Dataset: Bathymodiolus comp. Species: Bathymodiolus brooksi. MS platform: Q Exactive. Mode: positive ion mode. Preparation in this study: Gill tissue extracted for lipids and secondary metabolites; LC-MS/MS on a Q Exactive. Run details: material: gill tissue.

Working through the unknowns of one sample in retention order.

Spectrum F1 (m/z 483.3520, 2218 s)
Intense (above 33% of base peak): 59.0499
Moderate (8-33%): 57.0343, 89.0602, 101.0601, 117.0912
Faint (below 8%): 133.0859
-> Likely PPG (8), CC(O)COC(C)COC(C)COC(C)COC(C)COC(C)COC(C)COC(C)CO or a close isomer (C24H50O9, [M+H]+). (p = 0.89).
Structure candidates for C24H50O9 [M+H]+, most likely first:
  PPG (8), CC(O)COC(C)COC(C)COC(C)COC(C)COC(C)COC(C)COC(C)CO: 0.22
  CC(O)COC(C)COC(C)COC(C)COCC(C)OCC(C)OCC(C)OCC(C)O: 0.12
  other: 0.66
Peaks:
  57.0343 = C3H5O+
  59.0499 = C3H7O+
  89.0602 = C4H9O2+
  101.0601 = C5H9O2+
  117.0912 = C6H13O2+
  133.0859 = C6H13O3+

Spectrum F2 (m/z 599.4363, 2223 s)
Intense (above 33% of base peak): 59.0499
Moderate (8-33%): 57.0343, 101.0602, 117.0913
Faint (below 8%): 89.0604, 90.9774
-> [M+H]+ of C30H62O11; a weak lead is CC(O)COC(C)COC(C)COC(C)COC(C)COCC(C)OCC(C)OCC(C)OCC(C)OCC(C)O or something close to it. Class: Organooxygen compounds. (p = 0.52).
Structure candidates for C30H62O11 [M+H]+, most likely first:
  PPG (10), CC(O)COC(C)COC(C)COC(C)COC(C)COC(C)COC(C)COC(C)COC(C)COC(C)CO: 0.30
  CC(O)COC(C)COC(C)COC(C)COC(C)COCC(C)OCC(C)OCC(C)OCC(C)OCC(C)O: 0.13
  other: 0.57
Peaks:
  57.0343 = C3H5O+
  59.0499 = C3H7O+
  89.0604 = C4H9O2+
  101.0602 = C5H9O2+
  117.0913 = C6H13O2+

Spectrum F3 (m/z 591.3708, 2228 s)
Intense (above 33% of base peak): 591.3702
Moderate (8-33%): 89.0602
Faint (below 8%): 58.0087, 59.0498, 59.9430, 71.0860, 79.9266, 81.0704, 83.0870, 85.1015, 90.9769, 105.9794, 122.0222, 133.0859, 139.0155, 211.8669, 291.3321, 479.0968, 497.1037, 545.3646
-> Fragments with one fitting formula: 133.0859 C6H13O3+, 89.0602 C4H9O2+, 85.1015 C6H13+, 81.0704 C6H9+, 71.0860 C5H11+, 59.0498 C3H7O+. No formula scored well. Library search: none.

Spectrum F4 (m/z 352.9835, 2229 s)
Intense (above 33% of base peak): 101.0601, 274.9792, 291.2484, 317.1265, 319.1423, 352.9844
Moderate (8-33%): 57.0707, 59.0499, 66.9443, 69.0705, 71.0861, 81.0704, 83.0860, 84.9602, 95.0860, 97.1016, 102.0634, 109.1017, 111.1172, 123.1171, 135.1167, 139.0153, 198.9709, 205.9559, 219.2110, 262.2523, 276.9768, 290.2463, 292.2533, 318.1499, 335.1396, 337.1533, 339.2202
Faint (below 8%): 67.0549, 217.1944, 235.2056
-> Fragments with one fitting formula: 123.1171 C9H15+, 111.1172 C8H15+, 109.1017 C8H13+, 101.0601 C5H9O2+, 97.1016 C7H13+, 95.0860 C7H11+, 83.0860 C6H11+, 81.0704 C6H9+, 71.0861 C5H11+, 69.0705 C5H9+, 67.0549 C5H7+. No formula scored well. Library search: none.

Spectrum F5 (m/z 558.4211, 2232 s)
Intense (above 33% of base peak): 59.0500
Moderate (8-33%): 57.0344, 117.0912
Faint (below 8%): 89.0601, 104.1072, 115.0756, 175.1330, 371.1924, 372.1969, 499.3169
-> Tentatively PPG (9), CC(O)COC(C)COC(C)COC(C)COC(C)COC(C)COC(C)COC(C)COC(C)CO (C27H56O10, [M+NH4]+). (p = 0.57).
Structure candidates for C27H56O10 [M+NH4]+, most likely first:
  PPG (9), CC(O)COC(C)COC(C)COC(C)COC(C)COC(C)COC(C)COC(C)COC(C)CO: 0.57
  other: 0.43
Peaks:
  57.0344 = C3H5O+
  59.0500 = C3H7O+
  89.0601 = C4H9O2+
  115.0756 = C6H11O2+
  117.0912 = C6H13O2+
  175.1330 = C9H19O3+

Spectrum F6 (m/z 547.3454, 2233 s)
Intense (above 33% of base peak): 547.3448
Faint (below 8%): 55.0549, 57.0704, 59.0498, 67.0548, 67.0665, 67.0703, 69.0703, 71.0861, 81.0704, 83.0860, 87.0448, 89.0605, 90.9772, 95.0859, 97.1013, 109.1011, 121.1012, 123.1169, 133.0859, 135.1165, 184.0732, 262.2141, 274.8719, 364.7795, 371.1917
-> Likely formula C26H52O10 ([M+Na]+, ion C26H52NaO10+). Another ion of the same compound would help confirm this. (p = 0.84).
Peaks:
  55.0549 = C4H7+
  57.0704 = C4H9+
  59.0498 = C3H7O+
  67.0548 = C5H7+
  69.0703 = C5H9+
  71.0861 = C5H11+
  81.0704 = C6H9+
  83.0860 = C6H11+
  87.0448 = C4H7O2+
  89.0605 = C4H9O2+
  95.0859 = C7H11+
  97.1013 = C7H13+
  109.1011 = C8H13+
  121.1012 = C9H13+
  123.1169 = C9H15+
  133.0859 = C6H13O3+
  135.1165 = C10H15+
  184.0732 = C9H12O4+•
  371.1917 = C15H31O10+
  547.3448 = precursor

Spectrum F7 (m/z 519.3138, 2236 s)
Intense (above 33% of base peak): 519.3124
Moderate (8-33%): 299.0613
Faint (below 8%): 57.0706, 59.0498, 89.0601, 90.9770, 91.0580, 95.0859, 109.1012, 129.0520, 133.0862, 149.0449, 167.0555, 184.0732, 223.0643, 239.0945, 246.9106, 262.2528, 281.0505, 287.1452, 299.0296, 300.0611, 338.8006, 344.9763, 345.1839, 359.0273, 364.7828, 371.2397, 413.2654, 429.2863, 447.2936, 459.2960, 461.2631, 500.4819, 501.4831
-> Fragments with one fitting formula: 149.0449 C5H9O5+, 133.0862 C6H13O3+, 109.1012 C8H13+, 95.0859 C7H11+, 89.0601 C4H9O2+, 59.0498 C3H7O+. No formula scored well. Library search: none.

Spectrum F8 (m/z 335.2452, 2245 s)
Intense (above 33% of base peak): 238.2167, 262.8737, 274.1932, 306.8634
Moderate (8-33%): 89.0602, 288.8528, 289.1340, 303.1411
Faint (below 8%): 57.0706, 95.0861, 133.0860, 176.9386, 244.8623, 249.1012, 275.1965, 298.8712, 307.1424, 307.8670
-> Fragments with one fitting formula: 133.0860 C6H13O3+, 89.0602 C4H9O2+. No formula scored well. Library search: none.
